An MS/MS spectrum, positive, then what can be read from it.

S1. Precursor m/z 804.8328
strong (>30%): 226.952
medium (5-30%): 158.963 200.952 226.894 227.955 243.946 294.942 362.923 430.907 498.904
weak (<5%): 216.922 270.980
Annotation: Probably not a sample metabolite as such: salt cluster ion, C11H9O19F6Na9K+. This scan alone may not settle the call. tR 12.1 min.

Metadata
Source given for the study: animalia
Instrument: maXis
Preparation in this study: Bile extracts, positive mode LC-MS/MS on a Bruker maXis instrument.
Method: positive mode LC-MS/MS, maXis
Material: bile
Title: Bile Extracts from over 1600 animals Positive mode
